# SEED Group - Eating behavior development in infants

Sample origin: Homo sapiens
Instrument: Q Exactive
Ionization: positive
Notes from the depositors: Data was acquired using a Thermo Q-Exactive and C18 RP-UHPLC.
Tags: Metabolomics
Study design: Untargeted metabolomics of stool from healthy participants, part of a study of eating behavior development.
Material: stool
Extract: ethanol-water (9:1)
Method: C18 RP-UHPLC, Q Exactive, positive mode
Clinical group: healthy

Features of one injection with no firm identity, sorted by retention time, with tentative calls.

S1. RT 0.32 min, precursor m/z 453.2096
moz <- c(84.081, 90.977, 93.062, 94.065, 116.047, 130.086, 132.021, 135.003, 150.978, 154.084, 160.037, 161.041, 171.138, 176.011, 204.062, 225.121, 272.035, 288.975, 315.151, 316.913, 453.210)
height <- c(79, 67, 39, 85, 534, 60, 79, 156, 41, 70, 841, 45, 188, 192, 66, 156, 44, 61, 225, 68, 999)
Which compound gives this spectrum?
[M+K]+ of C18H38O10, probably Nonaethylene glycol, OCCOCCOCCOCCOCCOCCOCCOCCOCCO. Another ion of the same compound would help confirm this. (p = 0.81)

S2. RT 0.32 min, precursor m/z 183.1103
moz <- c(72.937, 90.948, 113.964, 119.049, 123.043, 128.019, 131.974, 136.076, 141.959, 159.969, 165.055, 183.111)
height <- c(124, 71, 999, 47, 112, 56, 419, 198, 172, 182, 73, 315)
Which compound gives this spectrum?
Best ion formula, uncertain: C7H16N2NaO2+. Another ion of the same compound would help confirm this. Much of the strong signal is not assigned to this ion.

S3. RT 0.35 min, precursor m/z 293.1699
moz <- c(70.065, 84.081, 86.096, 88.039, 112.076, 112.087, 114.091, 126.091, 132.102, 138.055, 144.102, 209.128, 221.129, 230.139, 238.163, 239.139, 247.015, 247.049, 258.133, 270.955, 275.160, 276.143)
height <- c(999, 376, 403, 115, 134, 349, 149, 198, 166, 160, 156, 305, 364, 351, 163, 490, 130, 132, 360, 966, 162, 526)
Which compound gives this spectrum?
Precursor loses NH3 to 276.143, H2O to 275.160, H2O + NH3 to 258.133, 3 H2O to 239.139. Fragments: 276.143 C12H22NO6+, 239.139 C12H19N2O3+, 70.065 C4H8N+. Best ion formula, uncertain: C12H25N2O6+. (p = 0.62)

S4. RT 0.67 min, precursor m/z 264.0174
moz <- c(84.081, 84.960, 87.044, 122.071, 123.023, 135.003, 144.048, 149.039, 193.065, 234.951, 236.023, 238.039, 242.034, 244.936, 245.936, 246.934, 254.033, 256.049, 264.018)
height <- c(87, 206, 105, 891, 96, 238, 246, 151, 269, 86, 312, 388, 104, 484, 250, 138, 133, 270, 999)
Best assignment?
Precursor loses CO to 236.023. By mass alone: 87.044 C4H7O2+.

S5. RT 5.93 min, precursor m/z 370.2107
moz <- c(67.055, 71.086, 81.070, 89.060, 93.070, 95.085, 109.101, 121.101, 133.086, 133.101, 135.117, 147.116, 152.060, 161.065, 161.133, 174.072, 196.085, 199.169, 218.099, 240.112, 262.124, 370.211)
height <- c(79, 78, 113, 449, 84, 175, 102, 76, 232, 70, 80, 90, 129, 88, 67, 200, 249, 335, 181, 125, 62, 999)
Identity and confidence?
By mass alone: 147.116 C11H15+, 135.117 C10H15+, 109.101 C8H13+, 95.085 C7H11+, 93.070 C7H9+, 89.060 C4H9O2+, 81.070 C6H9+, 67.055 C5H7+. Possible markers: 89.060 (polyethylene glycol unit).

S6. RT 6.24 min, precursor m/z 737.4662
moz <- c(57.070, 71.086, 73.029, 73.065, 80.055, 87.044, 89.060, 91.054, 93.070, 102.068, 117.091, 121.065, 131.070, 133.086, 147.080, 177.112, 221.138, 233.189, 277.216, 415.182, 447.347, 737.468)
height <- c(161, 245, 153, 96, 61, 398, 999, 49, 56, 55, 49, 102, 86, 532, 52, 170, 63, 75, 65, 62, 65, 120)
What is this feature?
C35H70NaO14+; most likely C35H70O14 as [M+Na]+. No structure assigned. Likely class: Fatty Acyls. Another ion of the same compound would help confirm this. (p = 0.89)

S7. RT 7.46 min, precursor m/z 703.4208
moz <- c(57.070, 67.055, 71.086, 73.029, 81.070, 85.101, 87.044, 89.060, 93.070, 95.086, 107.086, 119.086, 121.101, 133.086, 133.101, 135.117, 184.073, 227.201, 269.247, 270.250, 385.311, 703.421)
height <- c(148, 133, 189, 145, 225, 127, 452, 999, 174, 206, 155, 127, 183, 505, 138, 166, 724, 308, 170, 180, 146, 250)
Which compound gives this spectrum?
By mass alone: 135.117 C10H15+, 121.101 C9H13+, 95.086 C7H11+, 93.070 C7H9+, 89.060 C4H9O2+, 87.044 C4H7O2+, 81.070 C6H9+, 71.086 C5H11+. Possible markers: 89.060 (polyethylene glycol unit).
